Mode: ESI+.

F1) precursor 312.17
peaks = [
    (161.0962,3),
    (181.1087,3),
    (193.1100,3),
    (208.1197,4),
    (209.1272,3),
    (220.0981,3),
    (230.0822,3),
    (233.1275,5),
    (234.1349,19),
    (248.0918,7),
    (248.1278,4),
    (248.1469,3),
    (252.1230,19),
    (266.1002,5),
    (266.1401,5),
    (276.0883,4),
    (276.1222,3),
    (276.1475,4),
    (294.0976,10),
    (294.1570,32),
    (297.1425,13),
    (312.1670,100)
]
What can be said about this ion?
Not annotated. It comes off at 3.0 min.

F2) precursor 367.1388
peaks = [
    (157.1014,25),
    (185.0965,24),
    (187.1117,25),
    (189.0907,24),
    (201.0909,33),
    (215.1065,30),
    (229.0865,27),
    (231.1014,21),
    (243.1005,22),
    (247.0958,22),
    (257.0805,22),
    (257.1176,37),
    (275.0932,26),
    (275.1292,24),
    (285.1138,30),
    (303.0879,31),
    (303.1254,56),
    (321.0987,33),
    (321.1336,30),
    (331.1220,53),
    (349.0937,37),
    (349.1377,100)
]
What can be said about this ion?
No annotation. It comes off at 3.0 min.

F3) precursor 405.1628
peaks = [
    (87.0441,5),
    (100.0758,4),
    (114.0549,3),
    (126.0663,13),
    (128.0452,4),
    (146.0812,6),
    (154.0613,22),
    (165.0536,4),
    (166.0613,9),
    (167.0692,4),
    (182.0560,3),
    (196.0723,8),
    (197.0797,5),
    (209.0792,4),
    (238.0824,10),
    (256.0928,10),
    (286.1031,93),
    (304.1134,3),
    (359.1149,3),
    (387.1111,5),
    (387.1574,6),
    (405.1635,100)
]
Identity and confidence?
Low-mass fragments fit 154.0613 C6H8N3O2+, 146.0812 C6H12NO3+, 126.0663 C5H8N3O+, 87.0441 C4H7O2+. It comes off at 3.0 min.

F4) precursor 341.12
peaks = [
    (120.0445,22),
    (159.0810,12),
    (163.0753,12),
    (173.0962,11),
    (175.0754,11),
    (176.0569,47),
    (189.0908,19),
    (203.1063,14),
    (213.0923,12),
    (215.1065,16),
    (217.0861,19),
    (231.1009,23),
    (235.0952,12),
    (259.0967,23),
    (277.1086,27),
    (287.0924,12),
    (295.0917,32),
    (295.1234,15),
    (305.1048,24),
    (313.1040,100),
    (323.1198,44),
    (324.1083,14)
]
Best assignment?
Probably not a sample metabolite as such: calcium adduct ion, CaC14H25N2O3S+. (p = 0.57). It comes off at 3.0 min.

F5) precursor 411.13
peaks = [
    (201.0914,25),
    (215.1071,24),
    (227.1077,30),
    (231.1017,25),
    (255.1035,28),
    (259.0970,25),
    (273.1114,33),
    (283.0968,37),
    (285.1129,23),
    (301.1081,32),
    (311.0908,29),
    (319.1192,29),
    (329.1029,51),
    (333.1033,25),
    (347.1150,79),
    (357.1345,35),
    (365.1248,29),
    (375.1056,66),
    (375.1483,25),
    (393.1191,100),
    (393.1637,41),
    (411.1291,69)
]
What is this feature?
Unassigned. It comes off at 3.1 min.

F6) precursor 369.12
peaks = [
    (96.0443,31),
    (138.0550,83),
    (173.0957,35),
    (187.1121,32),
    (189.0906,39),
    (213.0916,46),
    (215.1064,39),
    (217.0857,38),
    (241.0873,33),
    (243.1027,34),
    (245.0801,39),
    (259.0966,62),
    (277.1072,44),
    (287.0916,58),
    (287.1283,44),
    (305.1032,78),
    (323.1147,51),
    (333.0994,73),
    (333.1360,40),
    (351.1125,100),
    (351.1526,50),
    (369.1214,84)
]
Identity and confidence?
Low-mass fragments fit 138.0550 C7H8NO2+, 96.0443 C5H6NO+. It comes off at 3.1 min.

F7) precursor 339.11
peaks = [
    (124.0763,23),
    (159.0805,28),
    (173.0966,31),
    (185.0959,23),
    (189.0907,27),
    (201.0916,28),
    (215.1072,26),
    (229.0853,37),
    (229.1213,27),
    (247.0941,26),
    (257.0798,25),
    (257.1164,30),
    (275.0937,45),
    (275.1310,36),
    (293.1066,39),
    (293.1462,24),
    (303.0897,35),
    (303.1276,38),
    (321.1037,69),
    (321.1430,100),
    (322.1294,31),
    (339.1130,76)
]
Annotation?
Probably not a sample metabolite as such: calcium adduct ion, CaC14H20N4O2Na+. (p = 0.54). It comes off at 3.1 min.

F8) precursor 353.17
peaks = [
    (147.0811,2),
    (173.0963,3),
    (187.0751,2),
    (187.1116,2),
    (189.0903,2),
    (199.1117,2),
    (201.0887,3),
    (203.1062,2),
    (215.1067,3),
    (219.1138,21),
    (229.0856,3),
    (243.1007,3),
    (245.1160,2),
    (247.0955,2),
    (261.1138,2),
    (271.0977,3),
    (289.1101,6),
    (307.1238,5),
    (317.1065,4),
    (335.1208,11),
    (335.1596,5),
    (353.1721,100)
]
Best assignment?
Unassigned. It comes off at 3.1 min.

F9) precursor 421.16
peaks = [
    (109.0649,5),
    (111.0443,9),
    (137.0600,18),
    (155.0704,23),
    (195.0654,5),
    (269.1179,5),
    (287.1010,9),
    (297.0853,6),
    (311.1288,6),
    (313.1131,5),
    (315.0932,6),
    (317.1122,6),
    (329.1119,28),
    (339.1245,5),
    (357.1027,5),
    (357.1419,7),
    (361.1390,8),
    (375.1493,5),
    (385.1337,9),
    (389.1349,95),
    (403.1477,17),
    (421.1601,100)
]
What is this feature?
Low-mass fragments fit 155.0704 C8H11O3+, 111.0443 C6H7O2+, 109.0649 C7H9O+. It comes off at 3.1 min.

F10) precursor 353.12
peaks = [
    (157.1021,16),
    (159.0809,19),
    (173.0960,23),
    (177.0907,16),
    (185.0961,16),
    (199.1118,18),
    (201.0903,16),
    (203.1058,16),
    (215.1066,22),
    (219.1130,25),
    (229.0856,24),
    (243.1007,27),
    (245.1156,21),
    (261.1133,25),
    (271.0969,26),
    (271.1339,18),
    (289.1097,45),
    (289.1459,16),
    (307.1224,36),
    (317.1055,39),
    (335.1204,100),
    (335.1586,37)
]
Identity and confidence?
Probably not a sample metabolite as such: calcium adduct ion, CaC15H25N2O3S+. (p = 0.66). It comes off at 3.1 min.

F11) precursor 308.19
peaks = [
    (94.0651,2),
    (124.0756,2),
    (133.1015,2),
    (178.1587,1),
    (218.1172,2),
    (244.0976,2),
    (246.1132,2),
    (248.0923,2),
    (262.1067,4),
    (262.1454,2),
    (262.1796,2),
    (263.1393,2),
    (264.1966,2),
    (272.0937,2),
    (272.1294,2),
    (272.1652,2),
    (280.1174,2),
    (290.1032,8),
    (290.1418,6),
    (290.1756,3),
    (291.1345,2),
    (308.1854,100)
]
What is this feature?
Low-mass fragments fit 94.0651 C6H8N+. It comes off at 3.2 min.

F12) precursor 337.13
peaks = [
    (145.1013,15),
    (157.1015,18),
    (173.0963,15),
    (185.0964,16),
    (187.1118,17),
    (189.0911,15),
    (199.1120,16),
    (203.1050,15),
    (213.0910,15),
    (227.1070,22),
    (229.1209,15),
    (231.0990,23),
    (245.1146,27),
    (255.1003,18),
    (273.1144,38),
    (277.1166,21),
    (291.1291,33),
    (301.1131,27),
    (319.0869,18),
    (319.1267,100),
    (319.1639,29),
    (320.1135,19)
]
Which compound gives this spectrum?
Unknown. It comes off at 3.2 min.

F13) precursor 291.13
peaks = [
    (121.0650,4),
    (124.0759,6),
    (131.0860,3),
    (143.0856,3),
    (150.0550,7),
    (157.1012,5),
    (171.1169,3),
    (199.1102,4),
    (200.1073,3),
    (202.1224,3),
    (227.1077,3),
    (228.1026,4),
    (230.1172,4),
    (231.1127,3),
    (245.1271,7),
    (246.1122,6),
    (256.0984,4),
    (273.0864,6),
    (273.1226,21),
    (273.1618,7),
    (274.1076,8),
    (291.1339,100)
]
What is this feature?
Low-mass fragments fit 131.0860 C10H11+, 124.0759 C7H10NO+, 121.0650 C8H9O+. It comes off at 3.2 min.

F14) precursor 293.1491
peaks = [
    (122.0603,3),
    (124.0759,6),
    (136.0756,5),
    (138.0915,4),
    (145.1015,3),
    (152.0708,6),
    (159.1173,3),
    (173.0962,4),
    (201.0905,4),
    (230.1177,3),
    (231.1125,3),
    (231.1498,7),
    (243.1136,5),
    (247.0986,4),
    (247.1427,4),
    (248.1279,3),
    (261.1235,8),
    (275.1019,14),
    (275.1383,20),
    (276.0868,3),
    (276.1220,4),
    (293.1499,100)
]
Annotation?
Low-mass fragments fit 159.1173 C12H15+, 152.0708 C8H10NO2+, 138.0915 C8H12NO+, 124.0759 C7H10NO+, 122.0603 C7H8NO+. It comes off at 3.2 min.

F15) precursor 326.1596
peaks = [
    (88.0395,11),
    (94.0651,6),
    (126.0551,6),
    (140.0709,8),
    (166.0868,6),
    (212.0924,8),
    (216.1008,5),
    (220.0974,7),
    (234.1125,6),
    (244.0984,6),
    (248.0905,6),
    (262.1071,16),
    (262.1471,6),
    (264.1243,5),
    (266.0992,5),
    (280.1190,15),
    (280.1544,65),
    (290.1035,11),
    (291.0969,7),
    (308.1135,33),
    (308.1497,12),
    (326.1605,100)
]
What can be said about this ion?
Low-mass fragments fit 166.0868 C9H12NO2+, 140.0709 C7H10NO2+, 126.0551 C6H8NO2+, 94.0651 C6H8N+, 88.0395 C3H6NO2+. It comes off at 3.2 min.

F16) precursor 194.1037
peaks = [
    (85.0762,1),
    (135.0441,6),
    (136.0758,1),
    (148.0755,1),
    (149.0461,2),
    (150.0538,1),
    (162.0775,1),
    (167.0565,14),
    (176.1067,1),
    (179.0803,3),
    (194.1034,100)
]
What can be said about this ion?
Likely siloxane background ion. (p = 0.95). It comes off at 3.2 min.

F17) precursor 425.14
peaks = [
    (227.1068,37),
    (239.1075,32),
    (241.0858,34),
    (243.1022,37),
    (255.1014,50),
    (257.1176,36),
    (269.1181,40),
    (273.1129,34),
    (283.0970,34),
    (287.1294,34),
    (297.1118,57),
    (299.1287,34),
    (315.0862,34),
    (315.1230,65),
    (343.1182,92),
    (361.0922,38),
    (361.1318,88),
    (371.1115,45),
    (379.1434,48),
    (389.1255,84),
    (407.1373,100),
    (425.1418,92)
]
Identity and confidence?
Probably not a sample metabolite as such: calcium adduct ion, CaC15H31NO8S+. (p = 0.70). It comes off at 3.2 min.

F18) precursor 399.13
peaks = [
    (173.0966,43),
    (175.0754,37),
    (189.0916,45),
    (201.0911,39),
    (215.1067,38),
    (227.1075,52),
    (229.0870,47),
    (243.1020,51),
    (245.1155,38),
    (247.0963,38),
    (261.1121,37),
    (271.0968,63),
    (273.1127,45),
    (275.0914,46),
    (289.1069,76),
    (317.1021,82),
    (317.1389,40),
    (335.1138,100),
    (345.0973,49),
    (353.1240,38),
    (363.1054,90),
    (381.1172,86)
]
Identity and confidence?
Probably not a sample metabolite as such: calcium adduct ion, CaC15H28O8Na+. (p = 0.84). It comes off at 3.2 min.

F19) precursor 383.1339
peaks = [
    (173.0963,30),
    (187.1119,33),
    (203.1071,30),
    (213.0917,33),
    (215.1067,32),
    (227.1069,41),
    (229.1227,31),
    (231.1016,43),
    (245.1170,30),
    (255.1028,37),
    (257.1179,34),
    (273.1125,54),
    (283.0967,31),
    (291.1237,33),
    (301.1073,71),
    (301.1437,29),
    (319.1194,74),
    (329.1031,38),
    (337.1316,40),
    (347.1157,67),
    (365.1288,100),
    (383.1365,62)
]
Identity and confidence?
Unassigned. It comes off at 3.3 min.

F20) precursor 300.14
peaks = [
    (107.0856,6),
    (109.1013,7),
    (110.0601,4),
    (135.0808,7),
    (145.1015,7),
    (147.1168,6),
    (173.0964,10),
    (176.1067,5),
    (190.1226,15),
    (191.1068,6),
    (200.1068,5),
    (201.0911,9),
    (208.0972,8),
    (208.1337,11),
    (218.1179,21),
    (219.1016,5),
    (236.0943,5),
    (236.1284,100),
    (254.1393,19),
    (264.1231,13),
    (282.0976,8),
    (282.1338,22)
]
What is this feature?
Low-mass fragments fit 147.1168 C11H15+, 135.0808 C9H11O+, 109.1013 C8H13+, 107.0856 C8H11+. It comes off at 3.3 min.

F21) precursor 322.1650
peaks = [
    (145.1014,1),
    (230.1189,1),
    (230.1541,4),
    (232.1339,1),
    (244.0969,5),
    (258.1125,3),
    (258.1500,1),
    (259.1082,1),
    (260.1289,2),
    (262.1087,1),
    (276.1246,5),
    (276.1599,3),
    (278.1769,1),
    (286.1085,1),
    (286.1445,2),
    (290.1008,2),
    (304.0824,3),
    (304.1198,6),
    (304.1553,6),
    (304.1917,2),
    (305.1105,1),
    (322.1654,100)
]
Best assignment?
No annotation. It comes off at 3.3 min.

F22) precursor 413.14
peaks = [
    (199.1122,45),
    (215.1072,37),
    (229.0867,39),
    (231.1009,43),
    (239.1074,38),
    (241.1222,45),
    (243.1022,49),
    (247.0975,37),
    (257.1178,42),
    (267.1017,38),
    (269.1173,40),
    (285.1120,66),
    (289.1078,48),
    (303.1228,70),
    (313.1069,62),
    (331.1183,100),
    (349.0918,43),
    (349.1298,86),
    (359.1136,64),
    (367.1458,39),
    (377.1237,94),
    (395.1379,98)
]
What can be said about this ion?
Probably not a sample metabolite as such: calcium adduct ion, CaC14H31NO8S+. (p = 0.86). It comes off at 3.3 min.

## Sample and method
Source given for the study: environmental samples
MS platform: Q Exactive
Material: seawater dissolved organic matter
Method: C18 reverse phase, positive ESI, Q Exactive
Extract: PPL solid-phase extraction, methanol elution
Latitude and longitude as deposited: 34.85 N, 121.50 W
Title: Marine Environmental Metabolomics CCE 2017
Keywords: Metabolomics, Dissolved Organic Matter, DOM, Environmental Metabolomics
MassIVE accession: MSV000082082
